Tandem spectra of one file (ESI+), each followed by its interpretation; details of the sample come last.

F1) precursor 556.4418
≤ 5 %: [83.0862 97.1016 107.0707 111.1172 117.0913 [C6H13O2+] 257.2473 447.3467]
5–30 %: [71.0862 [C5H11+] 73.0655 [C4H9O+] 85.1018 [C6H13+] 87.0446 [C4H7O2+] 133.0860 [C6H13O3+] 177.1122 [C8H17O4+]]
> 30 %: [89.0603 [C4H9O2+]]
Interpretation: [M+NH4]+ of C28H58O9; a weak lead is Octaethylene glycol monododecyl ether, CCCCCCCCCCCCOCCOCCOCCOCCOCCOCCOCCOCCO or something close to it. Class: Organooxygen compounds. Retention time: 13.3 min.
Structure candidates for C28H58O9 [M+NH4]+, most likely first: Octaethylene glycol monododecyl ether, CCCCCCCCCCCCOCCOCCOCCOCCOCCOCCOCCOCCO, p=57%; not listed, p=43%

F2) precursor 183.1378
5–30 %: [83.0497 [C5H7O+] 85.0653 [C5H9O+] 91.0549 [C7H7+] 95.0860 [C7H11+] 118.9676 123.0807 [C8H11O+] 151.1118 [C10H15O+]]
> 30 %: [81.0705 [C6H9+] 105.0703 [C8H9+] 107.0860 [C8H11+] 109.1016 [C8H13+] 113.9639 123.1171 [C9H15+] 133.1013 [C10H13+]]
Interpretation: Ion C11H19O2+, likely [M+H]+ of C11H18O2; structure open. Retention time: 13.4 min.

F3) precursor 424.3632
≤ 5 %: [73.0655 87.0446 97.1017 111.1169 117.0913 151.0965 257.2471]
5–30 %: [71.0862 [C5H11+] 85.1018 [C6H13+] 177.1121 239.1490 [C10H23O6+] 407.3368 [C22H47O6+]]
> 30 %: [89.0603 133.0861]
Interpretation: [M+NH4]+ of C22H46O6; probably Laureth-5, CCCCCCCCCCCCOCCOCCOCCOCCOCCO or a near isomer. Class: Organooxygen compounds. Retention time: 13.4 min.
Structure candidates for C22H46O6 [M+NH4]+, most likely first: Laureth-5, CCCCCCCCCCCCOCCOCCOCCOCCOCCO, p=81%; not listed, p=19%

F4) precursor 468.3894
≤ 5 %: [73.0655 [C4H9O+] 83.0861 87.0448 97.1016 105.0702 117.0914 257.2474 283.1747 451.3640 [C24H51O7+]]
5–30 %: [71.0862 [C5H11+] 85.1018 [C6H13+] 177.1123]
> 30 %: [89.0603 133.0860]
Interpretation: [M+NH4]+ of C24H50O7; a weak lead is Hexaethylene glycol monododecyl ether, CCCCCCCCCCCCOCCOCCOCCOCCOCCOCCO or something close to it. Class: Organooxygen compounds. Retention time: 13.4 min.
Structure candidates for C24H50O7 [M+NH4]+, most likely first: Hexaethylene glycol monododecyl ether, CCCCCCCCCCCCOCCOCCOCCOCCOCCOCCO, p=56%; not listed, p=44%

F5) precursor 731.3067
5–30 %: [97.0653 [C6H9O+] 98.0606 [C5H8NO+] 109.1016 [C8H13+] 140.0707 [C7H10NO2+] 161.0792 183.0848 226.1222 [C13H14N4+•] 227.1260 [C10H20NaO4+] 377.1477 [C20H22N2NaO4+] 378.1501 [C26H20NO2+]]
> 30 %: [160.0759 [C10H10NO+] 182.0813 [C9H12NO3+] 366.1572 367.1611]
Interpretation: Ion C40H44N4NaO8+, likely [2M+Na]+ of C20H22N2O4; structure open. This ion alone may not settle the call. Retention time: 13.4 min.

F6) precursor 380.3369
≤ 5 %: [73.0654 97.1017 99.1173 107.0706 [C4H11O3+] 111.1173 151.0966 [C6H15O4+] 257.2476]
5–30 %: [71.0862 [C5H11+] 85.1018 [C6H13+] 177.1123 195.1228 [C8H19O5+] 363.3104 [C20H43O5+]]
> 30 %: [89.0603 133.0861]
Interpretation: [M+NH4]+ of C20H42O5; probably 3,6,9,12-Tetraoxatetracosan-1-ol, CCCCCCCCCCCCOCCOCCOCCOCCO or a near isomer. Class: Organooxygen compounds. Retention time: 13.4 min.
Structure candidates for C20H42O5 [M+NH4]+, most likely first: 3,6,9,12-Tetraoxatetracosan-1-ol, CCCCCCCCCCCCOCCOCCOCCOCCO, p=79%; 2-[2-[2-[2-(5-methylundecoxy)ethoxy]ethoxy]ethoxy]ethanol, CCCCCCC(C)CCCCOCCOCCOCCOCCO, p=5%; not listed, p=16%

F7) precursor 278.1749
5–30 %: [79.0549 [C6H7+] 93.0703 [C7H9+] 107.0860 [C8H11+] 109.1016 [C8H13+] 123.1170 [C9H15+] 141.0378 154.0500 [C7H8NO3+] 155.0532 191.0705 [C11H11O3+]]
> 30 %: [81.0705 [C6H9+] 95.0860 [C7H11+] 140.0343 [C6H6NO3+] 149.0235 [C8H5O3+] 219.0564]
Interpretation: Ion C16H24NO3+, likely [M+H]+ of C16H23NO3; structure open. This scan alone may not settle the call. Retention time: 13.4 min.
Structure candidates for C16H23NO3 [M+H]+, most likely first: Cordypyridone B, C=CC1(C)CC(C)CC(C)C1c1c(O)ccn(O)c1=O, p=29%; CC1CC(C)C2c3c(ccn(O)c3=O)OC(C)C2(C)C1, p=14%; C=CCC1CC(C)CC(C)C1c1c(O)ccn(O)c1=O, p=11%; Hypocrellutin A, CC1CC(C)C2c3c(ccn(O)c3=O)OC(C)(C1)C2C, p=9%; not listed, p=37%

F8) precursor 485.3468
5–30 %: [79.0549 [C6H7+] 81.0705 [C6H9+] 83.0498 [C5H7O+] 91.0547 [C7H7+] 93.0704 [C7H9+] 105.0703 [C8H9+] 107.0859 [C8H11+] 123.1171 [C9H15+] 169.1223 [C10H17O2+] 183.1380 [C11H19O2+]]
> 30 %: [109.1015 [C8H13+] 127.1119 [C8H15O+] 133.1013 [C10H13+] 151.1118 [C10H15O+]]
Interpretation: Tentative composition C27H49O7+. Retention time: 13.5 min.

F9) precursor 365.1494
≤ 5 %: [89.0602 168.0806 [C12H10N+] 196.0757 [C13H10NO+] 211.0861 236.0710 [C15H10NO2+] 236.1068 [C16H14NO+] 253.1334 [C16H17N2O+] 260.1071 [C18H14NO+] 281.0925 [C16H13N2O3+]]
5–30 %: [182.0962 [C13H12N+] 210.0916 [C14H12NO+] 323.1388]
> 30 %: [347.1390 [C21H19N2O3+] 365.1494 [C21H21N2O4+ (precursor)]]
Interpretation: Ion C21H21N2O4+, likely [M+H]+ of C21H20N2O4; structure open. Retention time: 13.5 min.

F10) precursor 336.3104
≤ 5 %: [83.0862 [C6H11+] 105.0702 109.1018 257.2477]
5–30 %: [71.0862 [C5H11+] 81.0705 [C6H9+] 85.1018 [C6H13+] 95.0861 [C7H11+] 97.1017 [C7H13+] 107.0707 [C4H11O3+] 133.0860 319.2827]
> 30 %: [89.0603 151.0966 [C6H15O4+]]
Interpretation: [M+NH4]+ of C18H38O4; probably Triethylene Glycol Monododecyl Ether, CCCCCCCCCCCCOCCOCCOCCO or a near isomer. Class: Organooxygen compounds. Retention time: 13.5 min.
Structure candidates for C18H38O4 [M+NH4]+, most likely first: Triethylene Glycol Monododecyl Ether, CCCCCCCCCCCCOCCOCCOCCO, p=70%; 2-[2-[2-(10-methylundecoxy)ethoxy]ethoxy]ethanol, CC(C)CCCCCCCCCOCCOCCOCCO, p=6%; 2-[2-[2-(3-methylundecoxy)ethoxy]ethoxy]ethanol, CCCCCCCCC(C)CCOCCOCCOCCO, p=5%; 2-[2-[2-(9-methylundecoxy)ethoxy]ethoxy]ethanol, CCC(C)CCCCCCCCOCCOCCOCCO, p=4%; 2-[2-[2-(5-methylundecoxy)ethoxy]ethoxy]ethanol, CCCCCCC(C)CCCCOCCOCCOCCO, p=3%; not listed, p=12%

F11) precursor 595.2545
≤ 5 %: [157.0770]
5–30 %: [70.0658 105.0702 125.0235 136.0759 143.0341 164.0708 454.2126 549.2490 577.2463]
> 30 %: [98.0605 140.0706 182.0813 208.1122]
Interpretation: By mass alone: 143.0341 C6H7O4+, 140.0706 C7H10NO2+, 136.0759 C8H10NO+, 125.0235 C6H5O3+, 105.0702 C8H9+, 98.0605 C5H8NO+. Formula candidates: C34H35N4O6+ (78% of fragment height). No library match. Retention time: 13.5 min.

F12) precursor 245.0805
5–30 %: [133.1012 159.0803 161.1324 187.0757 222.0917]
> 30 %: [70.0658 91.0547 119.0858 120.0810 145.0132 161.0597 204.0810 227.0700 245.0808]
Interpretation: Mass differences fit H2O to 227.0700, C3H2O3 to 159.0803. By mass alone: 119.0858 C9H11+, 91.0547 C7H7+. No formula scored well. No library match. Retention time: 13.5 min.

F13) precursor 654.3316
5–30 %: [91.0548 [C7H7+] 105.0702 [C8H9+] 119.0859 [C9H11+] 141.0698 [C11H9+] 159.0811 [C11H11O+] 175.0152 [C6H8O4P+] 393.0860 469.1201 [C21H27O8P2+] 525.1805 [C25H35O8P2+]]
> 30 %: [83.0498 [C5H7O+] 147.1169 [C11H15+] 337.0238 [C11H15O8P2+] 581.2431 [C29H43O8P2+] 637.3055 [C33H51O8P2+]]
Interpretation: Tentative composition C33H54NO8P2+. Retention time: 13.6 min.
Structure candidates for C33H50O8P2 [M+NH4]+, most likely first: CC(C)(C)c1ccc(OP2(=O)OCC3(CO2)COP(=O)(Oc2ccc(C(C)(C)C)cc2C(C)(C)C)OC3)c(C(C)(C)C)c1, p=51%; not listed, p=49%

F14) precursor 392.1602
≤ 5 %: [209.0709 [C13H9N2O+] 211.0864 [C13H11N2O+]]
5–30 %: [70.0658 [C4H8N+] 125.0235 [C6H5O3+] 136.0758 [C8H10NO+] 143.0339 [C6H7O4+] 164.0706 [C9H10NO2+] 168.0808 [C12H10N+] 185.0710 [C11H9N2O+]]
> 30 %: [98.0605 [C5H8NO+] 140.0706 [C7H10NO2+] 182.0812 [C9H12NO3+] 251.1178 [C16H15N2O+] 392.1603 [C22H22N3O4+ (precursor)]]
Interpretation: Tentative composition C22H22N3O4+. Retention time: 13.6 min.

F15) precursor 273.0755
5–30 %: [107.0131 117.0702 [C9H9+] 127.0027 [C5H3O4+] 129.0701 [C10H9+] 159.0805 [C11H11O+] 169.0648 [C12H9O+] 232.0612 273.0752 [C15H13O5+ (precursor)]]
> 30 %: [91.0548 [C7H7+] 119.0858 145.0132 [C5H5O5+] 145.0648 [C10H9O+] 147.0805 255.0652 [C15H11O4+]]
Interpretation: Ion C15H13O5+, likely [M+H]+ of C15H12O5; structure open. Retention time: 13.6 min.

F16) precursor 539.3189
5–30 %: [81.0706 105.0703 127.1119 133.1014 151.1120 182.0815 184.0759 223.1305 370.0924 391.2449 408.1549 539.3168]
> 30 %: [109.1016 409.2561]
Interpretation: By mass alone: 151.1120 C10H15O+, 133.1014 C10H13+, 127.1119 C8H15O+, 109.1016 C8H13+, 105.0703 C8H9+. No formula scored well. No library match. Retention time: 13.6 min.

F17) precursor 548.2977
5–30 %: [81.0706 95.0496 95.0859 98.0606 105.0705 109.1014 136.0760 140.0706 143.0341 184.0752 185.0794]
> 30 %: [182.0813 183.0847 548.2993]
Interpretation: By mass alone: 143.0341 C6H7O4+, 140.0706 C7H10NO2+, 136.0760 C8H10NO+, 109.1014 C8H13+, 105.0705 C8H9+, 98.0606 C5H8NO+, 95.0859 C7H11+, 95.0496 C6H7O+. No formula scored well. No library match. Retention time: 13.7 min.

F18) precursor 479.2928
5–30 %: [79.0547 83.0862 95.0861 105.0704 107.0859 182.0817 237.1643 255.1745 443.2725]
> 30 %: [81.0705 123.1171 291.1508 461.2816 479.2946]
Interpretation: Mass differences fit 2 H2O to 443.2725. By mass alone: 123.1171 C9H15+, 107.0859 C8H11+, 105.0704 C8H9+, 95.0861 C7H11+, 83.0862 C6H11+, 81.0705 C6H9+, 79.0547 C6H7+. Formula candidates: C27H44O5P+ (92% of fragment height). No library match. Retention time: 13.7 min.

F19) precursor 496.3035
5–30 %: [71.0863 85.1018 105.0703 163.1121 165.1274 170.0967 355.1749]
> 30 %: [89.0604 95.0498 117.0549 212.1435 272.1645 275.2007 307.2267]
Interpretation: By mass alone: 170.0967 C12H12N+, 165.1274 C11H17O+, 163.1121 C11H15O+, 117.0549 C5H9O3+, 105.0703 C8H9+, 95.0498 C6H7O+, 89.0604 C4H9O2+, 85.1018 C6H13+. No formula scored well. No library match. Retention time: 13.7 min.

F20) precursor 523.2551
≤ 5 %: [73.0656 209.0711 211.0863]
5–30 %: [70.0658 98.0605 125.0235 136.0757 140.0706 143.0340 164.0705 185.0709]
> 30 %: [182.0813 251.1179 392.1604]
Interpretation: By mass alone: 143.0340 C6H7O4+, 140.0706 C7H10NO2+, 136.0757 C8H10NO+, 125.0235 C6H5O3+, 98.0605 C5H8NO+. Formula candidates: C28H35N4O6+ (86% of fragment height). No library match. Retention time: 13.7 min.

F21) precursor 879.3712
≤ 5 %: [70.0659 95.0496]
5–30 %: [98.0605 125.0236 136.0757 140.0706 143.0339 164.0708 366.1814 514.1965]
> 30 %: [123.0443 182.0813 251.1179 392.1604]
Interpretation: By mass alone: 140.0706 C7H10NO2+, 136.0757 C8H10NO+, 125.0236 C6H5O3+, 123.0443 C7H7O2+, 98.0605 C5H8NO+. No formula scored well. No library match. Retention time: 13.7 min.

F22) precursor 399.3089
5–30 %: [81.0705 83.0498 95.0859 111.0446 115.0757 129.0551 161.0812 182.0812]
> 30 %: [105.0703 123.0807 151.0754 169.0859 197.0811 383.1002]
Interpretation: By mass alone: 161.0812 C7H13O4+, 129.0551 C6H9O3+, 123.0807 C8H11O+, 115.0757 C6H11O2+, 111.0446 C6H7O2+, 105.0703 C8H9+, 95.0859 C7H11+, 83.0498 C5H7O+, 81.0705 C6H9+. No formula scored well. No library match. Retention time: 13.7 min.

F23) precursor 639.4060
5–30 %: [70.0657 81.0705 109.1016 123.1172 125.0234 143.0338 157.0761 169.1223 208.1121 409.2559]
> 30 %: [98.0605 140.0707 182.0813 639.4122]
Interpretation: By mass alone: 169.1223 C10H17O2+, 157.0761 C10H9N2+, 140.0707 C7H10NO2+, 125.0234 C6H5O3+, 123.1172 C9H15+, 109.1016 C8H13+, 98.0605 C5H8NO+, 81.0705 C6H9+, 70.0657 C4H8N+. Formula candidates: C30H59N2O12+ (97% of fragment height). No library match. Retention time: 13.8 min.

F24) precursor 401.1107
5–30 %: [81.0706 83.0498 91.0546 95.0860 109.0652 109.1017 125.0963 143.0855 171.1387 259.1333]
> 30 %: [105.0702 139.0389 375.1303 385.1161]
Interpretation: Formula candidates: C16H22N2O8P+ (86% of fragment height); C17H22ClN2O7+ (86% of fragment height). If right, neutral C16H21N2O8P, [M+H]+. If C16H22N2O8P+: assigned ions: 171.1387 C10H19O2+, 143.0855 C11H11+, 139.0389 C7H7O3+, 125.0963 C8H13O+, 109.1017 C8H13+, 109.0652 C7H9O+, 105.0702 C8H9+, 95.0860 C7H11+, 91.0546 C7H7+, 83.0498 C5H7O+, 81.0706 C6H9+. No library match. Retention time: 13.8 min.

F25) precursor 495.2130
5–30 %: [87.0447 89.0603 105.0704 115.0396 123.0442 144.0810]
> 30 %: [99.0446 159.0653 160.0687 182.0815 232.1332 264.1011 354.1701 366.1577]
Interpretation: By mass alone: 159.0653 C7H11O4+, 144.0810 C10H10N+, 123.0442 C7H7O2+, 115.0396 C5H7O3+, 105.0704 C8H9+, 99.0446 C5H7O2+, 89.0603 C4H9O2+, 87.0447 C4H7O2+. Formula candidates: C27H31N2O7+ (83% of fragment height). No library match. Retention time: 13.8 min.

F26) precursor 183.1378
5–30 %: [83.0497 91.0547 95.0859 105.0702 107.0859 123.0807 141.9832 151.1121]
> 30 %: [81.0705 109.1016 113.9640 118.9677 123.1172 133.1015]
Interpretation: Mass differences fit CH4O to 151.1121, C2H4O2 to 123.1172. By mass alone: 151.1121 C10H15O+, 123.1172 C9H15+, 123.0807 C8H11O+, 109.1016 C8H13+, 107.0859 C8H11+, 95.0859 C7H11+, 83.0497 C5H7O+, 81.0705 C6H9+. No formula scored well. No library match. Retention time: 13.9 min.

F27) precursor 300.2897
≤ 5 %: [123.1165 130.0653 211.9835 239.2368]
5–30 %: [71.0862 [C5H11+] 81.0705 [C6H9+] 83.0861 [C6H11+] 85.1018 [C6H13+] 95.0860 [C7H11+] 97.1017 [C7H13+] 109.1017 [C8H13+] 282.2793 [C18H36NO+]]
> 30 %: [283.2632 [C18H35O2+] 300.2898 [C18H38NO2+ (precursor)]]
Interpretation: [M+H]+ of C18H37NO2; probably Palmitoylethanolamide, CCCCCCCCCCCCCCCC(=O)NCCO or a near isomer. Class: Organonitrogen compounds. Retention time: 13.9 min.
Structure candidates for C18H37NO2 [M+H]+, most likely first: Palmitoylethanolamide, CCCCCCCCCCCCCCCC(=O)NCCO, p=76%; 2-aminoethyl hexadecanoate, CCCCCCCCCCCCCCCC(=O)OCCN, p=4%; not listed, p=20%

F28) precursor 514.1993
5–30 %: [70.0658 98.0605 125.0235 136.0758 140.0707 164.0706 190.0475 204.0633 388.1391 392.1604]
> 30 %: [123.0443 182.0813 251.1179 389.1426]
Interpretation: By mass alone: 140.0707 C7H10NO2+, 136.0758 C8H10NO+, 125.0235 C6H5O3+, 123.0443 C7H7O2+, 98.0605 C5H8NO+. No formula scored well. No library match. Retention time: 13.9 min.

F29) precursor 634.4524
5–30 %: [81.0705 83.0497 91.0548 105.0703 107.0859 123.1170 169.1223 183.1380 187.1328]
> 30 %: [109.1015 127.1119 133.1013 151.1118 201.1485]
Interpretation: Formula candidates: C33H64NO10+ (97% of fragment height). If C33H64NO10+: main product ions: 201.1485 C11H21O3+, 187.1328 C10H19O3+, 183.1380 C11H19O2+, 169.1223 C10H17O2+, 151.1118 C10H15O+, 133.1013 C10H13+, 127.1119 C8H15O+, 123.1170 C9H15+, 109.1015 C8H13+, 107.0859 C8H11+, 105.0703 C8H9+, 91.0548 C7H7+, 83.0497 C5H7O+, 81.0705 C6H9+. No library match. Retention time: 13.9 min.

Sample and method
Species named by the depositors: Streptomyces
Mass spectrometer: Q Exactive
Extract: methanol
Genotype: wild type
Title: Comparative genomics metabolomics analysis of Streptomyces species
